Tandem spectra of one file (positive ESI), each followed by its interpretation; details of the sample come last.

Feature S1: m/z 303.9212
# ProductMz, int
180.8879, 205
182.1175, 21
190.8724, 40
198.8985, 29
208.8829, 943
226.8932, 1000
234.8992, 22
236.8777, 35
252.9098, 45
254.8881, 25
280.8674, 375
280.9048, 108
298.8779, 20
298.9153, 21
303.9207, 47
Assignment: Reads as inorganic or metal-containing ion. RT 14.7 min.

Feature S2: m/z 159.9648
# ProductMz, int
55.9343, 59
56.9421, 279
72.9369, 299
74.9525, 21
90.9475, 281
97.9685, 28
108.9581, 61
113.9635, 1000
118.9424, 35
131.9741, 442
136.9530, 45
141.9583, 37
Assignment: Reads as inorganic or metal-containing ion. RT 14.7 min.

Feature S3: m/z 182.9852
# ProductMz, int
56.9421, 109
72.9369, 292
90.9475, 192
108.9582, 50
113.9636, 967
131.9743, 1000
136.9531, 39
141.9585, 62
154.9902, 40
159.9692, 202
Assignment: Reads as inorganic or metal-containing ion. RT 14.7 min.

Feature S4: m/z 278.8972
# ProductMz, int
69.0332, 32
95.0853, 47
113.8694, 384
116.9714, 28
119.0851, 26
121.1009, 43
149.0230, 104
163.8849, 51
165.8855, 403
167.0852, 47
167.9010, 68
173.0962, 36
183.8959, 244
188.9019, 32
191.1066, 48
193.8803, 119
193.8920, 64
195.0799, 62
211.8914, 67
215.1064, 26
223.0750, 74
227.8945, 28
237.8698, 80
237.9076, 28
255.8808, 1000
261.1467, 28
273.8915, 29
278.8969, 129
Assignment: Reads as inorganic or metal-containing ion. RT 14.7 min.

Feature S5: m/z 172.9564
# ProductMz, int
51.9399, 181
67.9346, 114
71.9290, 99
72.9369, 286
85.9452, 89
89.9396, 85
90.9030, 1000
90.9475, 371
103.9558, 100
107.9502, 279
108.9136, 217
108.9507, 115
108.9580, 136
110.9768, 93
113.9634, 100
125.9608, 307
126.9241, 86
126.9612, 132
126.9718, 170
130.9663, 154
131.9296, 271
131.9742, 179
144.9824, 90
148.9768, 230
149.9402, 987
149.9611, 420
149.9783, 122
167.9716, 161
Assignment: Reads as inorganic or metal-containing ion. RT 14.7 min.

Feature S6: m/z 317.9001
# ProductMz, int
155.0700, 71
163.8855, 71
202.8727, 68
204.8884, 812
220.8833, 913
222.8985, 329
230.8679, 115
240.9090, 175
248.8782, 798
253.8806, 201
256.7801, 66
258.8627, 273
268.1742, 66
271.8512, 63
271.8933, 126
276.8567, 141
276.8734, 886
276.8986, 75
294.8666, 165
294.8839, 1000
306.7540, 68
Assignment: Reads as inorganic or metal-containing ion. RT 14.7 min.

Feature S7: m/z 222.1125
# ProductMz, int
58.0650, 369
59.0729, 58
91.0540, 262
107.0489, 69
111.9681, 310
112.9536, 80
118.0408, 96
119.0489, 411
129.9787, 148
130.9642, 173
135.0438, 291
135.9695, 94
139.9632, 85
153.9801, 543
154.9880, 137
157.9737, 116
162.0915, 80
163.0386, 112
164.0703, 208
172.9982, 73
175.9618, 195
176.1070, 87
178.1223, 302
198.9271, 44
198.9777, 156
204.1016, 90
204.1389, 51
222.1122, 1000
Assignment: Composition C12H16NO3+; not identified further. RT 14.7 min.
Annotated peaks: m/z 58.0650 C3H8N+ | m/z 91.0540 C7H7+ | m/z 107.0489 C7H7O+ | m/z 118.0408 C8H6O+• | m/z 119.0489 C8H7O+ | m/z 135.0438 C8H7O2+ loss of C4H9NO | m/z 162.0915 C10H12NO+ loss of C2H4O2 | m/z 163.0386 C9H7O3+ loss of C3H9N | m/z 164.0703 C9H10NO2+ loss of C3H6O | m/z 176.1070 C11H14NO+ loss of CH2O2 | m/z 178.1223 C11H16NO+ loss of CO2 | m/z 204.1016 C12H14NO2+ loss of H2O | m/z 222.1122 precursor

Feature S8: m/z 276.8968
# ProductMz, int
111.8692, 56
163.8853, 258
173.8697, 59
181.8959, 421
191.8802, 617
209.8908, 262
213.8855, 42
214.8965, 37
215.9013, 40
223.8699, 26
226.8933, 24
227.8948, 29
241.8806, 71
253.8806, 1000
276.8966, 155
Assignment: Reads as inorganic or metal-containing ion. RT 14.7 min.

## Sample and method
Acquired on: Orbitrap Fusion Lumos
Sample: run type: blank; method: positive mode, MS2, Orbitrap Fusion Lumos
Data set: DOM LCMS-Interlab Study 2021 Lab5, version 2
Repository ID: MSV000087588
